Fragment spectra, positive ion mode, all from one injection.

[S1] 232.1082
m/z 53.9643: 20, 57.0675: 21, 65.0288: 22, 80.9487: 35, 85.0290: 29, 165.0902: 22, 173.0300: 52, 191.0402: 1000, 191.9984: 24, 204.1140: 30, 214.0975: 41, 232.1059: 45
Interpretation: Ion formula probably C12H14N3O2+. Some main peaks are unassigned, so the spectrum may be mixed. The spectrum may be mixed. It comes off at 13 s.

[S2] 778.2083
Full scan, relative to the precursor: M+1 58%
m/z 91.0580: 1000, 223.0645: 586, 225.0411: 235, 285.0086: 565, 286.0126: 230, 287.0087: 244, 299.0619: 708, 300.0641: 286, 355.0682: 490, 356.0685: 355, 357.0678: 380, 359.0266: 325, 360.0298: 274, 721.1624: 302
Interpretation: Reads as siloxane background ion. (p = 0.95). It comes off at 143 s.

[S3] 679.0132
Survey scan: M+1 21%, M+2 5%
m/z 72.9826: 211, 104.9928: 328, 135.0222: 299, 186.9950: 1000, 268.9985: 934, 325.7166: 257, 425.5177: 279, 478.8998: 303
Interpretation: Likely salt cluster ion: C16H24O16Na9+. (p = 0.62). It comes off at 36 s.

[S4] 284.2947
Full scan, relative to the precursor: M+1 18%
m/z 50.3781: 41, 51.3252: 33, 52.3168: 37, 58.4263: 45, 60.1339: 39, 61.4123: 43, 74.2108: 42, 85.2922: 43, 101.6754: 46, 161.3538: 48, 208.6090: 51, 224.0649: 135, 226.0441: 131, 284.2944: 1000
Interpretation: Ion formula probably C18H38NO+. It comes off at 241 s.

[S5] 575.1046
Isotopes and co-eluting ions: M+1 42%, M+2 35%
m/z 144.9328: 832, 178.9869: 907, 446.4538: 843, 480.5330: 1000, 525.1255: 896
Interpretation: Reads as inorganic or metal-containing ion. (p = 0.65). It comes off at 108 s.

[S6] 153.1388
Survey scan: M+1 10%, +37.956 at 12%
m/z 53.9175: 10, 62.9981: 9, 83.0610: 23 C4H7N2+ (C5H10 lost), 86.0291: 9, 97.1104: 8, 105.9515: 9, 108.1392: 9, 123.0923: 10 C7H11N2+ (C2H6 lost), 124.0995: 43, 127.0688: 11, 153.1386: 1000 precursor
Interpretation: Composition C9H17N2+; not identified further. This scan alone may not settle the call. (p = 0.98). It comes off at 206 s.

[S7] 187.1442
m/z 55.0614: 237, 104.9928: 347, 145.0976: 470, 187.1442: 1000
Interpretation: Ion C9H19N2O2+, likely [M+H]+ of C9H18N2O2; structure open. The spectrum may be mixed. It comes off at 172 s.

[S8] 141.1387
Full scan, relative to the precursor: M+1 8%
m/z 56.0505: 112 C3H6N+ (C5H11N lost), 58.0660: 429 C3H8N+ (C5H9N lost), 84.0814: 127 C5H10N+ (C3H7N lost), 92.9467: 38, 116.9721: 45, 117.9697: 40, 123.0921: 55, 141.1387: 1000 precursor
Interpretation: Ion C8H17N2+, likely [M+H]+ of C8H16N2; structure open. This scan alone may not settle the call. (p = 0.70). It comes off at 218 s.

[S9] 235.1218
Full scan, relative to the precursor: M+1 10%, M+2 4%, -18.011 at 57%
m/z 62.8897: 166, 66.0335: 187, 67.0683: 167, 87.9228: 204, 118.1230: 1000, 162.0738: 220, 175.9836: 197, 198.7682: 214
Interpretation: Unknown. It comes off at 286 s.

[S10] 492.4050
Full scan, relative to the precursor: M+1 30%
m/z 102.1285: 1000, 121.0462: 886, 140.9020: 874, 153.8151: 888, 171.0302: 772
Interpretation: Ion formula probably C30H54NO4+. Some main peaks are unassigned, so the spectrum may be mixed. It comes off at 218 s.

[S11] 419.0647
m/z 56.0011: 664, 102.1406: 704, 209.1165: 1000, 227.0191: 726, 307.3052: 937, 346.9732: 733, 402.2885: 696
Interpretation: Ion formula probably C15H18N4NaO5P2+. The spectrum may be mixed. It comes off at 47 s.

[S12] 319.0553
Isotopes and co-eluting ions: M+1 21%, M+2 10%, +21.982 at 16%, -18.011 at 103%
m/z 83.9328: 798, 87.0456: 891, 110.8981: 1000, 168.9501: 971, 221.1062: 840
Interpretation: Reads as inorganic or metal-containing ion. (p = 0.65). It comes off at 179 s.

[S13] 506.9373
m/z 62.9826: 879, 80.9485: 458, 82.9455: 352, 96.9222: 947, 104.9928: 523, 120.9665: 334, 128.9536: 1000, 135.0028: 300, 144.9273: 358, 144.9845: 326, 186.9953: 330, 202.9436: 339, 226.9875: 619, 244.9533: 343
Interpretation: Reads as inorganic or metal-containing ion. (p = 0.65) The spectrum may be mixed. It comes off at 19 s.

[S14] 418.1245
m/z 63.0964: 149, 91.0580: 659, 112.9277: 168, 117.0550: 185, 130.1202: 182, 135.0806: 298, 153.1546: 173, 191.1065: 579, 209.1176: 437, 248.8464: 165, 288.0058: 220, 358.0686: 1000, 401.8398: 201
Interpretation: Candidate ion formulas, none certain: C21H25NO4PS+ 0.33; C22H25ClNO3S+ 0.08. The spectrum may be mixed. It comes off at 133 s.

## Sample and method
Species: Homo sapiens
Instrument: Thermo Scientific Q Exactive Orbitrap
Clinical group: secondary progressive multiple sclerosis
Method: lipidomics positive mode
Time: 1 month after transplantation
Treatment: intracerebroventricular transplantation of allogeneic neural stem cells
Material: cerebrospinal fluid
Sample: time group: FU1
Dataset: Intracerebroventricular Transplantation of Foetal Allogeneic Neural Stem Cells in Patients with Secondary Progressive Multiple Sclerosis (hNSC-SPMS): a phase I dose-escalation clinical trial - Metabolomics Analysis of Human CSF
